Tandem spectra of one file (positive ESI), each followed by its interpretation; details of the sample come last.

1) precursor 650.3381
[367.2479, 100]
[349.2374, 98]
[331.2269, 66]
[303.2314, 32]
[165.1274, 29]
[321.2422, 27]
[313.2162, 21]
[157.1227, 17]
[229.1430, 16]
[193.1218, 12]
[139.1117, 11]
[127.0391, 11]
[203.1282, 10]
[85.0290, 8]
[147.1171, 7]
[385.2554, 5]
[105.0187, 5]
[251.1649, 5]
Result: Ion C30H52NO14+, likely [M+NH4]+ of C30H48O14; structure open. It comes off at 377 s.
Assigned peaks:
  m/z 367.2479 C21H35O5+
  m/z 349.2374 C21H33O4+
  m/z 331.2269 C21H31O3+
  m/z 321.2422 C20H33O3+
  m/z 313.2162 C21H29O2+
  m/z 303.2314 C20H31O2+
  m/z 251.1649 C15H23O3+
  m/z 229.1430 C12H21O4+
  m/z 203.1282 C10H19O4+
  m/z 193.1218 C12H17O2+
  m/z 165.1274 C11H17O+
  m/z 157.1227 C9H17O2+
  m/z 147.1171 C11H15+
  m/z 139.1117 C9H15O+
  m/z 127.0391 C6H7O3+
  m/z 105.0187 C3H5O4+
  m/z 85.0290 C4H5O2+

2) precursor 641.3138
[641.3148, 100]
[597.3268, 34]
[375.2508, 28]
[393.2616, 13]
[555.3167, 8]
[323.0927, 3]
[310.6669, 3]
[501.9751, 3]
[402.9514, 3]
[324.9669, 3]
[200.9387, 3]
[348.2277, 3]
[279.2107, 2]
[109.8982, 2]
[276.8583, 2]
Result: Ion C30H50NaO13+, likely [M+Na]+ of C30H50O13; structure open. It comes off at 369 s.
Assigned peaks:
  m/z 641.3148 precursor
  m/z 597.3268 C29H50NaO11+ loss of CO2
  m/z 555.3167 C29H47O10+ loss of CH3NaO3
  m/z 393.2616 C21H38NaO5+
  m/z 375.2508 C21H36NaO4+
  m/z 323.0927 C19H15O5+
  m/z 279.2107 C21H27+

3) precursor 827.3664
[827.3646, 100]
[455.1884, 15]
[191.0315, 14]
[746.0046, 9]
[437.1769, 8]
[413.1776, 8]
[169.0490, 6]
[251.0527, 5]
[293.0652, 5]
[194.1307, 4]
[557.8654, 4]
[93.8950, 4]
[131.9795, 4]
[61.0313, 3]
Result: Ion C38H60NaO18+, likely [M+Na]+ of C38H60O18; structure open. It comes off at 379 s.
Assigned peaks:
  m/z 827.3646 precursor
  m/z 455.1884 C20H32NaO10+
  m/z 413.1776 C18H30NaO9+
  m/z 293.0652 C14H13O7+
  m/z 251.0527 C10H12NaO6+
  m/z 194.1307 C12H18O2+•
  m/z 191.0315 C8H8NaO4+
  m/z 169.0490 C8H9O4+

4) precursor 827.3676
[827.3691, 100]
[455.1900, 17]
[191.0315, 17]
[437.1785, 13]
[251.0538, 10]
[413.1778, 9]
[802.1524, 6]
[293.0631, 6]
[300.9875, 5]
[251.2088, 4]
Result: Ion C38H60NaO18+, likely [M+Na]+ of C38H60O18; structure open. It comes off at 383 s.
Assigned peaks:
  m/z 827.3691 precursor
  m/z 455.1900 C20H32NaO10+
  m/z 437.1785 C20H30NaO9+
  m/z 413.1778 C18H30NaO9+
  m/z 293.0631 C12H14NaO7+
  m/z 251.0538 C10H12NaO6+
  m/z 191.0315 C8H8NaO4+

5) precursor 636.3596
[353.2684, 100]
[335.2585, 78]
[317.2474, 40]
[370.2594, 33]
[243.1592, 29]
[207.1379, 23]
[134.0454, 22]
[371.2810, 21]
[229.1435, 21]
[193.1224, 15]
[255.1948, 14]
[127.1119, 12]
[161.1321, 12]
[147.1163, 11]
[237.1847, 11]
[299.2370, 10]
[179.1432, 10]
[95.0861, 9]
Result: Ion formula C30H54NO13+; adduct and structure open. This scan alone may not settle the call. It comes off at 373 s.
Assigned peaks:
  m/z 370.2594 C20H36NO5+
  m/z 353.2684 C21H37O4+
  m/z 335.2585 C21H35O3+
  m/z 317.2474 C21H33O2+
  m/z 299.2370 C21H31O+
  m/z 243.1592 C13H23O4+
  m/z 237.1847 C15H25O2+
  m/z 229.1435 C12H21O4+
  m/z 207.1379 C13H19O2+
  m/z 193.1224 C12H17O2+
  m/z 179.1432 C12H19O+
  m/z 161.1321 C12H17+
  m/z 147.1163 C11H15+
  m/z 127.1119 C8H15O+
  m/z 95.0861 C7H11+

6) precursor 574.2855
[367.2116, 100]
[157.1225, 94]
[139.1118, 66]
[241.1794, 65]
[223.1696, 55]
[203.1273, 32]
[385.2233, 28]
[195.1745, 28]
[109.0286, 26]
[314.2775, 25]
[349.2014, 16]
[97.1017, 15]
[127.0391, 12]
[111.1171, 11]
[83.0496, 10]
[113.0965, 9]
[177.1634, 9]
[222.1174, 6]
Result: Best ion formula, uncertain: C27H44NO12+. It comes off at 383 s.
Assigned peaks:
  m/z 385.2233 C20H33O7+
  m/z 367.2116 C20H31O6+
  m/z 349.2014 C20H29O5+
  m/z 241.1794 C14H25O3+
  m/z 223.1696 C14H23O2+
  m/z 203.1273 C10H19O4+
  m/z 195.1745 C13H23O+
  m/z 177.1634 C13H21+
  m/z 157.1225 C9H17O2+
  m/z 139.1118 C9H15O+
  m/z 127.0391 C6H7O3+
  m/z 113.0965 C7H13O+
  m/z 111.1171 C8H15+
  m/z 109.0286 C6H5O2+
  m/z 97.1017 C7H13+
  m/z 83.0496 C5H7O+

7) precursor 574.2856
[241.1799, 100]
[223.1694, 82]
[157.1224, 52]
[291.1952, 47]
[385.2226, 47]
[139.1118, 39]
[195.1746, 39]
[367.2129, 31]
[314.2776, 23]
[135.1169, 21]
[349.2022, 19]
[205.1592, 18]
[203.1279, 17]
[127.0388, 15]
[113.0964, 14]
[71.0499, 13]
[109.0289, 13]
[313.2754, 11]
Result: Best ion formula, uncertain: C27H44NO12+. It comes off at 381 s.
Assigned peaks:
  m/z 385.2226 C20H33O7+
  m/z 367.2129 C20H31O6+
  m/z 349.2022 C20H29O5+
  m/z 291.1952 C18H27O3+
  m/z 241.1799 C14H25O3+
  m/z 223.1694 C14H23O2+
  m/z 205.1592 C14H21O+
  m/z 203.1279 C10H19O4+
  m/z 195.1746 C13H23O+
  m/z 157.1224 C9H17O2+
  m/z 139.1118 C9H15O+
  m/z 135.1169 C10H15+
  m/z 127.0388 C6H7O3+
  m/z 113.0964 C7H13O+
  m/z 109.0289 C6H5O2+
  m/z 71.0499 C4H7O+

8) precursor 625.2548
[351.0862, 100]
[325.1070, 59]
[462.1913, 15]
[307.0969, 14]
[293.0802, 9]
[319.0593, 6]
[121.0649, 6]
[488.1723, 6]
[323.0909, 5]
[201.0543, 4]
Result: Likely Grossamide or its isomer, COc1cc(C2Oc3c(OC)cc(C=CC(=O)NCCc4ccc(O)cc4)cc3C2C(=O)NCCc2ccc(O)cc2)ccc1O or a close isomer (C36H36N2O8, [M+H]+). Likely class: 2-arylbenzofuran flavonoids. It comes off at 376 s.
Assigned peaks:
  m/z 488.1723 C28H26NO7+
  m/z 462.1913 C27H28NO6+
  m/z 351.0862 C20H15O6+
  m/z 325.1070 C19H17O5+
  m/z 323.0909 C19H15O5+
  m/z 307.0969 C19H15O4+
  m/z 293.0802 C18H13O4+
  m/z 201.0543 C12H9O3+
  m/z 121.0649 C8H9O+
Possible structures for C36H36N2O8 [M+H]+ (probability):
  Grossamide or its isomer, COc1cc(C2Oc3c(OC)cc(C=CC(=O)NCCc4ccc(O)cc4)cc3C2C(=O)NCCc2ccc(O)cc2)ccc1O, p=0.36
  COc1cc(C=C(C(=O)NCCc2ccc(O)cc2)C(=Cc2ccc(O)c(OC)c2)C(=O)NCCc2ccc(O)cc2)ccc1O, p=0.05
  COc1cc(O)cc(C2Oc3c(OC)cc(C=CC(=O)NCCc4ccc(O)cc4)cc3C2C(=O)NCCc2ccc(O)cc2)c1, p=0.03
  not listed, p=0.56

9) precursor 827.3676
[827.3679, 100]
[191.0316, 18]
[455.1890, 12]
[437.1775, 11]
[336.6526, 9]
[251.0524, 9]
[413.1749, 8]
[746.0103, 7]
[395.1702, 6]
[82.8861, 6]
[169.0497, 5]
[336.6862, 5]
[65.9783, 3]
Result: Ion C38H60NaO18+, likely [M+Na]+ of C38H60O18; structure open. It comes off at 384 s.
Assigned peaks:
  m/z 827.3679 precursor
  m/z 455.1890 C20H32NaO10+
  m/z 437.1775 C20H30NaO9+
  m/z 413.1749 C27H25O4+
  m/z 395.1702 C20H27O8+
  m/z 251.0524 C10H12NaO6+
  m/z 191.0316 C8H8NaO4+
  m/z 169.0497 C8H9O4+

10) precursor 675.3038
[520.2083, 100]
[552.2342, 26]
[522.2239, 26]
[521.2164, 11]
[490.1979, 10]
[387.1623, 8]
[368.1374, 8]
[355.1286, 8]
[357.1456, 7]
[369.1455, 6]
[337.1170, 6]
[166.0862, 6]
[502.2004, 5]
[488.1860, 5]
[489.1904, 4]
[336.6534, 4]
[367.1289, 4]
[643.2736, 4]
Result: Best ion formula, uncertain: C36H43N4O9+. This scan alone may not settle the call. It comes off at 382 s.
Assigned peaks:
  m/z 552.2342 C29H34N3O8+
  m/z 522.2239 C28H32N3O7+
  m/z 520.2083 C28H30N3O7+
  m/z 502.2004 C33H28NO4+
  m/z 490.1979 C27H28N3O6+
  m/z 489.1904 C29H29O7+
  m/z 369.1455 C20H21N2O5+
  m/z 367.1289 C20H19N2O5+
  m/z 357.1456 C19H21N2O5+
  m/z 355.1286 C19H19N2O5+
  m/z 166.0862 C9H12NO2+

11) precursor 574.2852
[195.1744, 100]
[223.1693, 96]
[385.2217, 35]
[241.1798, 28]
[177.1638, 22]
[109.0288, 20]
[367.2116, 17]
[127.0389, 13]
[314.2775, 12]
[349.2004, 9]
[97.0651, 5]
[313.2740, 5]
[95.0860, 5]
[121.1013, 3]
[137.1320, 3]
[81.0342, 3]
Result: Best ion formula, uncertain: C27H44NO12+. It comes off at 370 s.
Assigned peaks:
  m/z 385.2217 C20H33O7+
  m/z 367.2116 C20H31O6+
  m/z 349.2004 C20H29O5+
  m/z 313.2740 C19H37O3+
  m/z 241.1798 C14H25O3+
  m/z 223.1693 C14H23O2+
  m/z 195.1744 C13H23O+
  m/z 177.1638 C13H21+
  m/z 127.0389 C6H7O3+
  m/z 109.0288 C6H5O2+
  m/z 97.0651 C6H9O+
  m/z 95.0860 C7H11+

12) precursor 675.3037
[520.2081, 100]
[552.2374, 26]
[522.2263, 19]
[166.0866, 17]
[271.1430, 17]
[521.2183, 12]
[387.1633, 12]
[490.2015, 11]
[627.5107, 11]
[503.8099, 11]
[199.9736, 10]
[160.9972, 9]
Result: Best ion formula, uncertain: C36H43N4O9+. This scan alone may not settle the call. It comes off at 383 s.
Assigned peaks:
  m/z 521.2183 C30H33O8+
  m/z 520.2081 C28H30N3O7+
  m/z 166.0866 C9H12NO2+

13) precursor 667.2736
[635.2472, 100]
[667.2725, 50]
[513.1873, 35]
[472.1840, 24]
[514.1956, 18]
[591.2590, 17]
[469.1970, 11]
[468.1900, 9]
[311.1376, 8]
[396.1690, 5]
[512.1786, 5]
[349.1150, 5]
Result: Ion C35H40N4NaO8+, likely [M+Na]+ of C35H40N4O8; structure open. Likely class: Tetrapyrroles and derivatives. It comes off at 377 s.
Assigned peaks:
  m/z 667.2725 precursor
  m/z 635.2472 C34H36N4NaO7+ loss of CH4O
  m/z 514.1956 C27H29N3NaO6+
  m/z 513.1873 C27H28N3NaO6+•
  m/z 512.1786 C27H27N3NaO6+
  m/z 472.1840 C25H27N3NaO5+
  m/z 469.1970 C25H29N2O7+
  m/z 468.1900 C26H27N3NaO4+
  m/z 396.1690 C23H23N3NaO2+
  m/z 349.1150 C15H17N4O6+
  m/z 311.1376 C16H20N2NaO3+
Possible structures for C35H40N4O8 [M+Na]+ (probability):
  C=CC1=C(C)C(Cc2[nH]c(C3c4[nH]c(Cc5[nH]c(C=O)c(C)c5CCO)c(C)c4C(=O)C3C(=O)OC)c(CCC(=O)O)c2C)NC1=O, p=0.25
  not listed, p=0.75

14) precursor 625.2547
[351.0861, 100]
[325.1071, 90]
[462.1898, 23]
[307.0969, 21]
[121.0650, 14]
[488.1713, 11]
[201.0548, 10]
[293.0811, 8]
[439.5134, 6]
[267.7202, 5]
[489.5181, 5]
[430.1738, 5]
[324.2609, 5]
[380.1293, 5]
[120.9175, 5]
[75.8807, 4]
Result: Likely Grossamide or its isomer, COc1cc(C2Oc3c(OC)cc(C=CC(=O)NCCc4ccc(O)cc4)cc3C2C(=O)NCCc2ccc(O)cc2)ccc1O or a close isomer (C36H36N2O8, [M+H]+). Likely class: 2-arylbenzofuran flavonoids. It comes off at 377 s.
Assigned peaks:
  m/z 488.1713 C28H26NO7+
  m/z 380.1293 C25H18NO3+
  m/z 351.0861 C20H15O6+
  m/z 325.1071 C19H17O5+
  m/z 307.0969 C19H15O4+
  m/z 293.0811 C18H13O4+
  m/z 201.0548 C12H9O3+
  m/z 121.0650 C8H9O+
Possible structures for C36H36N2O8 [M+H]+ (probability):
  Grossamide or its isomer, COc1cc(C2Oc3c(OC)cc(C=CC(=O)NCCc4ccc(O)cc4)cc3C2C(=O)NCCc2ccc(O)cc2)ccc1O, p=0.35
  COc1cc(C=C(C(=O)NCCc2ccc(O)cc2)C(=Cc2ccc(O)c(OC)c2)C(=O)NCCc2ccc(O)cc2)ccc1O, p=0.05
  COc1cc(O)cc(C2Oc3c(OC)cc(C=CC(=O)NCCc4ccc(O)cc4)cc3C2C(=O)NCCc2ccc(O)cc2)c1, p=0.03
  not listed, p=0.57

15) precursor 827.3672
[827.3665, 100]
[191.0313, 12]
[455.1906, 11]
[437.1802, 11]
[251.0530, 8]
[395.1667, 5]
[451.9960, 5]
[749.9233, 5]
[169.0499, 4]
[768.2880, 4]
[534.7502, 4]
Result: Ion C38H60NaO18+, likely [M+Na]+ of C38H60O18; structure open. It comes off at 382 s.
Assigned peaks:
  m/z 827.3665 precursor
  m/z 251.0530 C10H12NaO6+
  m/z 191.0313 C8H8NaO4+
  m/z 169.0499 C8H9O4+

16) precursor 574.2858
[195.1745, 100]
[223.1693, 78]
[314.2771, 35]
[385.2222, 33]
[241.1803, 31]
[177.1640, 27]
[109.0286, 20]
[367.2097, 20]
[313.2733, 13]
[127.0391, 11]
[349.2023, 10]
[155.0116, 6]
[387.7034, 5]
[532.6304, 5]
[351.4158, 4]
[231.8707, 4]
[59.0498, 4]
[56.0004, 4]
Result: Best ion formula, uncertain: C27H44NO12+. It comes off at 371 s.
Assigned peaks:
  m/z 385.2222 C20H33O7+
  m/z 349.2023 C20H29O5+
  m/z 313.2733 C19H37O3+
  m/z 241.1803 C14H25O3+
  m/z 223.1693 C14H23O2+
  m/z 195.1745 C13H23O+
  m/z 177.1640 C13H21+
  m/z 127.0391 C6H7O3+
  m/z 109.0286 C6H5O2+

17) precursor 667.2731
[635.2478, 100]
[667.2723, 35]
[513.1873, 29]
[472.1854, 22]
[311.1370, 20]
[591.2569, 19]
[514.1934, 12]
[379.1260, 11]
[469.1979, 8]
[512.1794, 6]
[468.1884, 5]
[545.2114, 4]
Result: Ion C35H40N4NaO8+, likely [M+Na]+ of C35H40N4O8; structure open. Likely class: Tetrapyrroles and derivatives. It comes off at 379 s.
Assigned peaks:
  m/z 667.2723 precursor
  m/z 635.2478 C34H36N4NaO7+ loss of CH4O
  m/z 591.2569 C33H36N4NaO5+ loss of C2H4O3
  m/z 513.1873 C27H28N3NaO6+•
  m/z 512.1794 C27H27N3NaO6+
  m/z 472.1854 C25H27N3NaO5+
  m/z 311.1370 C16H20N2NaO3+
Possible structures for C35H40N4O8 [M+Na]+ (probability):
  C=CC1=C(C)C(Cc2[nH]c(C3c4[nH]c(Cc5[nH]c(C=O)c(C)c5CCO)c(C)c4C(=O)C3C(=O)OC)c(CCC(=O)O)c2C)NC1=O, p=0.25
  not listed, p=0.75

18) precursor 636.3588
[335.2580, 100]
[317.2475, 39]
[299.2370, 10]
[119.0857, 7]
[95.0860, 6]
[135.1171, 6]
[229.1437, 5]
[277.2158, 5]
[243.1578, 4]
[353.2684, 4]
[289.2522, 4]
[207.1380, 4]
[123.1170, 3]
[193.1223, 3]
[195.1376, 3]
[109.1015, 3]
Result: Ion C30H54NO13+, likely [M+NH4]+ of C30H50O13; structure open. It comes off at 368 s.
Assigned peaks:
  m/z 353.2684 C21H37O4+
  m/z 335.2580 C21H35O3+
  m/z 317.2475 C21H33O2+
  m/z 299.2370 C21H31O+
  m/z 277.2158 C18H29O2+
  m/z 229.1437 C12H21O4+
  m/z 135.1171 C10H15+
  m/z 119.0857 C9H11+
  m/z 95.0860 C7H11+

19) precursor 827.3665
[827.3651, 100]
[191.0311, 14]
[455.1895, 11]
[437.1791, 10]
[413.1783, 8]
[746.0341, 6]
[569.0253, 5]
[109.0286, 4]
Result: Ion C38H60NaO18+, likely [M+Na]+ of C38H60O18; structure open. It comes off at 377 s.
Assigned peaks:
  m/z 827.3651 precursor
  m/z 455.1895 C20H32NaO10+
  m/z 437.1791 C20H30NaO9+
  m/z 413.1783 C18H30NaO9+
  m/z 191.0311 C8H8NaO4+
  m/z 109.0286 C6H5O2+

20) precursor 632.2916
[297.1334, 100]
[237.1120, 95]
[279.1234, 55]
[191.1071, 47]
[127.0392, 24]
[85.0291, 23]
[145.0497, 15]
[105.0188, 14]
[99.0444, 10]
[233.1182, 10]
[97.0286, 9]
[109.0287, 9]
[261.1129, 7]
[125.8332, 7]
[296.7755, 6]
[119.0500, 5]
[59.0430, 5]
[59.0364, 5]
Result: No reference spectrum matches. Ranked ion formulas (unconfirmed): C29H46NO14+ (82% of fragment height). Top candidate: [M+NH4]+ of C29H42O14. Under C29H46NO14+: main product ions: 297.1334 C15H21O6+, 279.1234 C15H19O5+, 261.1129 C15H17O4+, 237.1120 C13H17O4+, 233.1182 C14H17O3+, 191.1071 C12H15O2+, 145.0497 C6H9O4+, 127.0392 C6H7O3+, 119.0500 C8H7O+, 109.0287 C6H5O2+, 105.0188 C3H5O4+, 99.0444 C5H7O2+, 97.0286 C5H5O2+, 85.0291 C4H5O2+. It comes off at 370 s.

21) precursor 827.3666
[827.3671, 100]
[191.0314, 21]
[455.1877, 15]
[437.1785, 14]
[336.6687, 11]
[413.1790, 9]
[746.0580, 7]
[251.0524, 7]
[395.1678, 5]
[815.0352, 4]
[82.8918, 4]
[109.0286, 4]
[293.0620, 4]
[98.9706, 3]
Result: Ion C38H60NaO18+, likely [M+Na]+ of C38H60O18; structure open. It comes off at 380 s.
Assigned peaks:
  m/z 827.3671 precursor
  m/z 437.1785 C20H30NaO9+
  m/z 413.1790 C18H30NaO9+
  m/z 395.1678 C18H28NaO8+
  m/z 251.0524 C10H12NaO6+
  m/z 191.0314 C8H8NaO4+
  m/z 109.0286 C6H5O2+

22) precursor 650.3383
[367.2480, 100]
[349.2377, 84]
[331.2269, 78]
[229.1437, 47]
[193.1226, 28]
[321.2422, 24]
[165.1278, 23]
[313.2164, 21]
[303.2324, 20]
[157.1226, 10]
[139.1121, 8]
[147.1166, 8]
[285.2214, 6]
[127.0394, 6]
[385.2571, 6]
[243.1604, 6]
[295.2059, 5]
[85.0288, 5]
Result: Ion C30H52NO14+, likely [M+NH4]+ of C30H48O14; structure open. It comes off at 372 s.
Assigned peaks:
  m/z 367.2480 C21H35O5+
  m/z 349.2377 C21H33O4+
  m/z 331.2269 C21H31O3+
  m/z 321.2422 C20H33O3+
  m/z 313.2164 C21H29O2+
  m/z 303.2324 C20H31O2+
  m/z 295.2059 C21H27O+
  m/z 285.2214 C20H29O+
  m/z 243.1604 C13H23O4+
  m/z 229.1437 C12H21O4+
  m/z 193.1226 C12H17O2+
  m/z 165.1278 C11H17O+
  m/z 157.1226 C9H17O2+
  m/z 147.1166 C11H15+
  m/z 139.1121 C9H15O+
  m/z 127.0394 C6H7O3+
  m/z 85.0288 C4H5O2+

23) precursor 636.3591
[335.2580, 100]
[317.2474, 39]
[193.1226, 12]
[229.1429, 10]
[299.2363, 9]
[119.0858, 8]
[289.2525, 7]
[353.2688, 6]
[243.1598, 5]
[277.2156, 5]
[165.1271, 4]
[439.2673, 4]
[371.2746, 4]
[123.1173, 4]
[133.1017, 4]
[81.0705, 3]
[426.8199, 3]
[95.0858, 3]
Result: Ion C30H54NO13+, likely [M+NH4]+ of C30H50O13; structure open. It comes off at 369 s.
Assigned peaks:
  m/z 353.2688 C21H37O4+
  m/z 335.2580 C21H35O3+
  m/z 317.2474 C21H33O2+
  m/z 289.2525 C20H33O+
  m/z 277.2156 C18H29O2+
  m/z 243.1598 C13H23O4+
  m/z 229.1429 C12H21O4+
  m/z 193.1226 C12H17O2+
  m/z 165.1271 C11H17O+
  m/z 119.0858 C9H11+

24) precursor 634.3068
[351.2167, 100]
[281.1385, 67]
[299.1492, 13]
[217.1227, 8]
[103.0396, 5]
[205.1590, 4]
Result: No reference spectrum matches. Ranked ion formulas (unconfirmed): C29H48NO14+ (87% of fragment height). Top candidate: [M+NH4]+ of C29H44O14. Under C29H48NO14+: fragment formulas: 351.2167 C20H31O5+, 299.1492 C15H23O6+, 281.1385 C15H21O5+, 217.1227 C14H17O2+, 205.1590 C14H21O+, 103.0396 C4H7O3+. It comes off at 368 s.

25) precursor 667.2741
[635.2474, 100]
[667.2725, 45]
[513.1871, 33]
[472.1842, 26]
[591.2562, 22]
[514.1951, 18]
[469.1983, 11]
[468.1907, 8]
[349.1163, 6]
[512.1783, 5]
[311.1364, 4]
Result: Ion C35H40N4NaO8+, likely [M+Na]+ of C35H40N4O8; structure open. Likely class: Tetrapyrroles and derivatives. It comes off at 375 s.
Assigned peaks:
  m/z 667.2725 precursor
  m/z 635.2474 C34H36N4NaO7+ loss of CH4O
  m/z 514.1951 C27H29N3NaO6+
  m/z 513.1871 C27H28N3NaO6+•
  m/z 512.1783 C27H27N3NaO6+
  m/z 472.1842 C25H27N3NaO5+
  m/z 468.1907 C26H27N3NaO4+
  m/z 349.1163 C18H18N2NaO4+
Possible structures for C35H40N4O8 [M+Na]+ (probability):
  C=CC1=C(C)C(Cc2[nH]c(C3c4[nH]c(Cc5[nH]c(C=O)c(C)c5CCO)c(C)c4C(=O)C3C(=O)OC)c(CCC(=O)O)c2C)NC1=O, p=0.25
  not listed, p=0.75

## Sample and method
Species named by the depositors: Viridiplantae
Mass spectrometer: Orbitrap Fusion
Setting: botanical garden, adult live plants
Dataset: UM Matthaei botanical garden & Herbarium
